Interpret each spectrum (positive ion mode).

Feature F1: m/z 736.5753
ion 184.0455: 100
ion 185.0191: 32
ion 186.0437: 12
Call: Tentative composition C43H78NO8+. This scan alone may not settle the call. Estimated probability 0.66. Observed at 56.3 min.

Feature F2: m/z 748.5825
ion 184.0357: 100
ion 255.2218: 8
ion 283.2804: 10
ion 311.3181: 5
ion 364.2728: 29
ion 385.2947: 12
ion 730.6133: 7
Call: Tentative composition C41H83NO8P+. Class: Glycerophospholipids. This scan alone may not settle the call. Estimated probability 0.74. Observed at 56.3 min.

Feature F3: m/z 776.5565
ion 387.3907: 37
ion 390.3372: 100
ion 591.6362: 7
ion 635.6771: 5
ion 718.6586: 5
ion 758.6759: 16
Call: Ion formula C45H79NO7P+; adduct and structure open. Class: Glycerophospholipids. This scan alone may not settle the call. Estimated probability 0.98. Observed at 56.4 min.

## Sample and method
Source: Homo sapiens
Mass spectrometer: LTQ Orbitrap Velos
Preparation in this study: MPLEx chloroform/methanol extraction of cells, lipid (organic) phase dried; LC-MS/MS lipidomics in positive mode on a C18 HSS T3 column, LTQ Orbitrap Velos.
Treatment: mock infection (control)
Material: primary lung fibroblasts
Method: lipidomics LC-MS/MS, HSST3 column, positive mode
Time: 12 h
Project: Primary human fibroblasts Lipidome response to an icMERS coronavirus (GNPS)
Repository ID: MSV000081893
